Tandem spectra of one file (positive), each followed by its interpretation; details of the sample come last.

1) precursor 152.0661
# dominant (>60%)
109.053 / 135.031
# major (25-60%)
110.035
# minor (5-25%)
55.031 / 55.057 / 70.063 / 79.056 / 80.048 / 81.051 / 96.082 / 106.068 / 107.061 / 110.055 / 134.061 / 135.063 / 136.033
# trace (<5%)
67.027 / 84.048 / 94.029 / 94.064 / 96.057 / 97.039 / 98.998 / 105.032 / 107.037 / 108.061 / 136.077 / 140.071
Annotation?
Ion formula probably C6H11NNaO2+. This scan alone may not settle the call. Much of the strong signal is not assigned to this ion. Elutes at 0.4 min.

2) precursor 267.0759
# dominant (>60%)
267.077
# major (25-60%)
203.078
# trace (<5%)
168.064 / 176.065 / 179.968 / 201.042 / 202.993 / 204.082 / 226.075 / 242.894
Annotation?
Ion formula probably C10H16N2NaO3S+. (p = 0.70). Elutes at 0.4 min.
Possible structures for C10H16N2O3S [M+Na]+ (probability): 0.41 Cyclo(L-Pro-OMet), C[S+]([O-])CCC1NC(=O)C2CCCN2C1=O; 0.59 none of these
Annotated peaks: 203.078 C9H12N2NaO2+ loss of CH4OS; 267.077 C10H16N2NaO3S+ (precursor)

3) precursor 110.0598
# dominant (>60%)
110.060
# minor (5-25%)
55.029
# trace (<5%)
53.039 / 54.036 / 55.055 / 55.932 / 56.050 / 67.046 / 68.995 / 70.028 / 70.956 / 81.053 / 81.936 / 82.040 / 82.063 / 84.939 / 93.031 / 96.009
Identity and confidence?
C6H8NO+; most likely C6H7NO as [M+H]+. No structure assigned. Elutes at 0.4 min.

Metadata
Organism or sample type: Antarctic bacteria
Mass spectrometer: Agilent QTOF
Study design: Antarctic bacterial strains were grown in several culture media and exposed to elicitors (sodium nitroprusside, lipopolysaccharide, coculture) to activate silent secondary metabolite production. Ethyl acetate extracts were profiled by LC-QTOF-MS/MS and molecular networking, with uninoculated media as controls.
Run details: treatment: sodium nitroprusside (SNP); medium: R2YE
Project: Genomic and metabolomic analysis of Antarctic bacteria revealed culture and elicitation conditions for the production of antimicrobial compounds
